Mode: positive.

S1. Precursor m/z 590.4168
strong (>30%): 181.0857 [C10H13O3+] 95.0859 [C7H11+] 129.0543 [C6H9O3+] 81.0704 [C6H9+] 198.1122 [C10H16NO3+]
medium (5-30%): 109.1014 [C8H13+] 67.0549 [C5H7+] 83.0861 [C6H11+] 121.1010 [C9H13+] 97.1016 [C7H13+] 69.0704 [C5H9+] 107.0858 [C8H11+] 57.0707 [C4H9+] 182.0896 180.1016 [C10H14NO2+] 147.1166 [C11H15+] 133.1008 [C10H13+] 119.0855 [C9H11+]
ID: A weak lead: LPE 26:2, C31H60NO7P, [M+H]+. Estimated probability 0.80. Eluted at 14.6 min.

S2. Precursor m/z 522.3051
strong (>30%): 181.0855 [C10H13O3+]
medium (5-30%): 198.1124 [C10H16NO3+] 135.0803 [C9H11O+] 180.1017 [C10H14NO2+] 163.0750 [C10H11O2+] 182.0888 153.0905 [C9H13O2+] 95.0858 [C7H11+] 192.1006 119.0853 [C9H11+]
weak (<5%): 137.0956 294.2036 262.1437 125.0595 155.1059 262.1799 85.0653 125.0959
ID: Ion formula probably C28H44NO8+. Estimated probability 0.59. Eluted at 14.6 min.

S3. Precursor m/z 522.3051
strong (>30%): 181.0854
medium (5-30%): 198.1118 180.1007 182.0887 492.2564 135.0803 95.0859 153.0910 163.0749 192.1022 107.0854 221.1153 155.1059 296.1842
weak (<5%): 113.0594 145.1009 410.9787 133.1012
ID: Fragments with one fitting formula: 107.0854 C8H11+, 95.0859 C7H11+. Eluted at 14.6 min.

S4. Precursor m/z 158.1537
strong (>30%): 158.1536 [precursor] 102.0915 [C5H12NO+ (C4H8 lost)]
medium (5-30%): 57.0705 [C4H9+]
weak (<5%): 58.0658 [C3H8N+] 111.0808 59.0498 [C3H7O+ (C6H13N lost)] 95.0861 [C7H11+ (C2H9NO lost)] 139.0752 69.0706 103.0951 95.0492 91.0550 116.9174 73.0014 79.0662
ID: Likely formula C9H19NO ([M+H]+, ion C9H20NO+). Estimated probability 0.82. Eluted at 14.6 min.

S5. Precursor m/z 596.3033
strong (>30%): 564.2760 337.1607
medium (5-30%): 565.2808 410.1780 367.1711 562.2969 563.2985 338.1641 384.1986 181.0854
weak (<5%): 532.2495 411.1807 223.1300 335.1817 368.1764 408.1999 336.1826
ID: Composition C28H47NNaO11+; not identified further. Eluted at 14.7 min.

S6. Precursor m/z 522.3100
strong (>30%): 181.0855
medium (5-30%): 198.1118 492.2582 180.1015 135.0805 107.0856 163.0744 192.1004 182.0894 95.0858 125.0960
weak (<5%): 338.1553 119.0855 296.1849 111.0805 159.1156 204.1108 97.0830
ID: Fragments with one fitting formula: 107.0856 C8H11+, 95.0858 C7H11+. Eluted at 14.7 min.

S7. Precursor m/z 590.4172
strong (>30%): 181.0856 [C10H13O3+] 198.1119
medium (5-30%): 129.0547 [C6H9O3+] 95.0858 [C7H11+] 282.1698 [C15H24NO4+] 81.0704 [C6H9+] 83.0860 [C6H11+] 121.1011 [C9H13+] 133.1009 [C10H13+] 67.0548 [C5H7+] 109.1013 [C8H13+] 69.0704 [C5H9+] 300.1798 107.0856 [C8H11+] 119.0854 [C9H11+] 182.0889 163.0754 [C10H11O2+] 97.1015 [C7H13+]
ID: A weak lead: LPE 26:2, C31H60NO7P, [M+H]+. Estimated probability 0.79. Eluted at 14.7 min.

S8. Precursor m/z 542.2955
strong (>30%): 181.0856 [C10H13O3+]
medium (5-30%): 198.1123 [C10H16NO3+] 182.0896 135.0803 [C9H11O+] 282.1692 153.0906 [C9H13O2+] 300.1789
weak (<5%): 125.0960 [C8H13O+] 107.0856 [C8H11+]
ID: Ion formula probably C27H44NO10+. Another ion of the same compound would help confirm this. Estimated probability 0.76. Eluted at 14.7 min.

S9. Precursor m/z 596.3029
strong (>30%): 564.2769 [C27H43NNaO10+ (CH4O lost)] 337.1611 565.2792
medium (5-30%): 410.1765 367.1719 338.1650
weak (<5%): 92.0392 562.2990 384.1977 181.0848 563.2986 533.2534 380.1677 408.1945 149.8572
ID: Tentatively C=C1CC(OC)(C(O)C(=O)NC2OCOC3C2OC(CC(O)CCCC(=O)OC)C(C)(C)C3OC)OC(C)C1C or a related isomer (C28H47NO11, [M+Na]+). Estimated probability 0.52. Eluted at 14.7 min.
Ranked candidates for C28H47NO11 [M+Na]+: C=C1CC(OC)(C(O)C(=O)NC2OCOC3C2OC(CC(O)CCCC(=O)OC)C(C)(C)C3OC)OC(C)C1C: 0.31; C=C1CC(OC)(C(O)C(=O)NC2OCOC3C2OC(CC(COC(=O)CC)OC)C(C)(C)C3OC)OC(C)C1C (in silico): 0.06; not listed: 0.63

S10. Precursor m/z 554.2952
strong (>30%): 181.0856 [C10H13O3+] 198.1121 [C10H16NO3+]
medium (5-30%): 135.0803 [C9H11O+] 326.1953 312.1803 [C16H26NO5+] 182.0895 153.0909 [C9H13O2+] 277.1431 [C16H21O4+] 294.1677 125.0963 [C8H13O+] 199.1141 125.0599 [C7H9O2+]
weak (<5%): 163.0747 138.0912
ID: Ion formula probably C28H44NO10+. Estimated probability 0.79. Eluted at 14.7 min.
Ranked candidates for C28H43NO10 [M+H]+: C=C1CC(OC)(C(O)C(=O)NC2OCOC3C2OC(CC2CC(C)=CC(=O)O2)C(C)(C)C3OC)OC(C)C1C (in silico): 0.12; C=C1CC(OC)(C(O)C(=O)NC2OCOC3C2OC(CC=CC=CC(=O)OC)C(C)(C)C3OC)OC(C)C1C (in silico): 0.03; not listed: 0.85

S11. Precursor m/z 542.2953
strong (>30%): 181.0856 [C10H13O3+]
medium (5-30%): 198.1120 [C10H16NO3+] 135.0803 [C9H11O+] 182.0890 282.1696 [C15H24NO4+] 125.0960 [C8H13O+]
weak (<5%): 300.1793 167.1068 153.0906 107.0858
ID: Ion formula probably C27H44NO10+. Another ion of the same compound would help confirm this. Estimated probability 0.84. Eluted at 14.7 min.

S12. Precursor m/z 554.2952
strong (>30%): 181.0856 [C10H13O3+] 198.1122 [C10H16NO3+]
medium (5-30%): 135.0803 [C9H11O+] 294.1698 [C16H24NO4+] 153.0905 [C9H13O2+] 182.0897 312.1796 277.1427 326.1942 125.0963 [C8H13O+] 199.1152
weak (<5%): 138.0913 125.0594 163.0753 313.1817 235.1310 139.0753
ID: Ion formula probably C28H44NO10+. Estimated probability 0.79. Eluted at 14.7 min.
Ranked candidates for C28H43NO10 [M+H]+: C=C1CC(OC)(C(O)C(=O)NC2OCOC3C2OC(CC2CC(C)=CC(=O)O2)C(C)(C)C3OC)OC(C)C1C (in silico): 0.12; C=C1CC(OC)(C(O)C(=O)NC2OCOC3C2OC(CC=CC=CC(=O)OC)C(C)(C)C3OC)OC(C)C1C (in silico): 0.03; not listed: 0.85

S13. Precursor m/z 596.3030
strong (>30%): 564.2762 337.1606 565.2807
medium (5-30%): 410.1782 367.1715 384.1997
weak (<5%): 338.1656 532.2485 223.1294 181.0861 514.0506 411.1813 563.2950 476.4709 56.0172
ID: Composition C28H47NNaO11+; not identified further. Eluted at 14.7 min.

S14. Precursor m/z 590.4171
strong (>30%): 181.0857 [C10H13O3+] 198.1120 129.0544 [C6H9O3+]
medium (5-30%): 95.0858 [C7H11+] 81.0704 [C6H9+] 67.0549 [C5H7+] 109.1013 [C8H13+] 282.1688 69.0706 [C5H9+] 83.0859 [C6H11+] 121.1011 [C9H13+] 119.0856 [C9H11+] 133.1010 [C10H13+] 93.0706 [C7H9+] 71.0863 [C5H11+] 57.0709 [C4H9+] 97.1014 [C7H13+] 300.1790
ID: Ion formula probably C31H61NO7P+. Estimated probability 0.80. Eluted at 14.7 min.

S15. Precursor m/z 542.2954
strong (>30%): 181.0857 [C10H13O3+]
medium (5-30%): 198.1122 [C10H16NO3+] 182.0891 282.1699 [C15H24NO4+] 300.1804 [C15H26NO5+] 153.0909 [C9H13O2+] 135.0802 [C9H11O+]
weak (<5%): 125.0962 199.1160 264.1589 304.8894
ID: Ion formula probably C27H44NO10+. Another ion of the same compound would help confirm this. Estimated probability 0.79. Eluted at 14.7 min.

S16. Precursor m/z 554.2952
strong (>30%): 181.0856 [C10H13O3+] 198.1122 [C10H16NO3+]
medium (5-30%): 294.1683 135.0804 [C9H11O+] 182.0887 326.1940 153.0906 [C9H13O2+] 125.0960 [C8H13O+] 312.1799 [C16H26NO5+] 277.1427
weak (<5%): 199.1141 163.0744 139.0751 125.0599 138.0905 259.1337 107.0857 469.8578
ID: Ion formula probably C28H44NO10+. Estimated probability 0.79. Eluted at 14.7 min.
Ranked candidates for C28H43NO10 [M+H]+: C=C1CC(OC)(C(O)C(=O)NC2OCOC3C2OC(CC2CC(C)=CC(=O)O2)C(C)(C)C3OC)OC(C)C1C (in silico): 0.12; C=C1CC(OC)(C(O)C(=O)NC2OCOC3C2OC(CC=CC=CC(=O)OC)C(C)(C)C3OC)OC(C)C1C (in silico): 0.03; not listed: 0.85

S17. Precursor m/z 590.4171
strong (>30%): 181.0853 129.0544 [C6H9O3+] 95.0861 [C7H11+] 198.1123 [C10H16NO3+]
medium (5-30%): 81.0706 [C6H9+] 67.0549 [C5H7+] 83.0860 [C6H11+] 133.1010 [C10H13+] 57.0705 [C4H9+] 109.1012 [C8H13+] 97.1014 [C7H13+] 121.1010 [C9H13+] 418.4040 [C28H52NO+] 107.0857 [C8H11+] 163.0742 119.0854 [C9H11+] 71.0862 [C5H11+] 300.1807
ID: Ion formula probably C31H61NO7P+. Estimated probability 0.80. Eluted at 14.7 min.

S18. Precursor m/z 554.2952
strong (>30%): 181.0855 [C10H13O3+] 198.1120
medium (5-30%): 182.0887 135.0804 [C9H11O+] 326.1949 294.1695 [C16H24NO4+] 312.1798 153.0905 [C9H13O2+] 277.1424
weak (<5%): 163.0750 142.0498 125.0955 95.0858 143.0703 137.0954 138.0905 549.4413 180.1020
ID: Ion formula probably C28H44NO10+. Estimated probability 0.79. Eluted at 14.7 min.

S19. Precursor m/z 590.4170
strong (>30%): 181.0857 [C10H13O3+] 129.0546 [C6H9O3+] 95.0858 [C7H11+] 81.0703 [C6H9+]
medium (5-30%): 121.1011 [C9H13+] 67.0548 [C5H7+] 83.0859 [C6H11+] 133.1010 [C10H13+] 109.1012 [C8H13+] 198.1124 [C10H16NO3+] 69.0704 [C5H9+] 91.0546 [C7H7+] 97.1015 [C7H13+] 97.0651 [C6H9O+] 92.0387 57.0705 [C4H9+] 79.0547 [C6H7+] 107.0857 [C8H11+]
ID: A weak lead: LPE 26:2, C31H60NO7P, [M+H]+. Estimated probability 0.80. Eluted at 14.7 min.

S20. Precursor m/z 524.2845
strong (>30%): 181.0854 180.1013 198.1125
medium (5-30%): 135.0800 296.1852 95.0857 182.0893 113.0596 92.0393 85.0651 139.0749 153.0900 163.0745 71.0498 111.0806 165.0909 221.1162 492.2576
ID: Fragments with one fitting formula: 111.0806 C7H11O+, 95.0857 C7H11+, 85.0651 C5H9O+, 71.0498 C4H7O+. Eluted at 14.7 min.

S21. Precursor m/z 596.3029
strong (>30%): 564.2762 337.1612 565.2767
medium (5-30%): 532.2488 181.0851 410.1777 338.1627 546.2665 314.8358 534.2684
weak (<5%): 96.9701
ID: Composition C28H47NNaO11+; not identified further. Eluted at 14.7 min.

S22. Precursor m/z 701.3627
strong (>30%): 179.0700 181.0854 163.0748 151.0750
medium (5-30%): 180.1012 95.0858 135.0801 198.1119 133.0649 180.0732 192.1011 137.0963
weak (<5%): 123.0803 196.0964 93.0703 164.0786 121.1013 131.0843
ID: Fragments with one fitting formula: 137.0963 C9H13O+, 95.0858 C7H11+. Eluted at 14.8 min.

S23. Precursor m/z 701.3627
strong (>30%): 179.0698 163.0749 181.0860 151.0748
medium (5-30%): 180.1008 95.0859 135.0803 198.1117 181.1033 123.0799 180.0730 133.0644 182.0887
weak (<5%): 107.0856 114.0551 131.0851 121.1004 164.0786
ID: Fragments with one fitting formula: 95.0859 C7H11+. Eluted at 14.8 min.

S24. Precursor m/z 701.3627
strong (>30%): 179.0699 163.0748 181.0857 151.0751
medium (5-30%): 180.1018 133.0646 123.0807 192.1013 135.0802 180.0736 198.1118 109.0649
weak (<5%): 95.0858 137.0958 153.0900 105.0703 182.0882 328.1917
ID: Fragments with one fitting formula: 123.0807 C8H11O+. Eluted at 14.8 min.

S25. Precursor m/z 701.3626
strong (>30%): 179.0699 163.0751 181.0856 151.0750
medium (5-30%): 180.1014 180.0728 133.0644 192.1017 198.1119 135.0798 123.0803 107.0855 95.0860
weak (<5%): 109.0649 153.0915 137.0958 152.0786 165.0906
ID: Fragments with one fitting formula: 107.0855 C8H11+, 95.0860 C7H11+. Eluted at 14.8 min.

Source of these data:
MS platform: Q Exactive
Preparation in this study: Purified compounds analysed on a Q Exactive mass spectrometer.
Method: Q Exactive
Run type: standard
Title: Theonella swinhoei standards
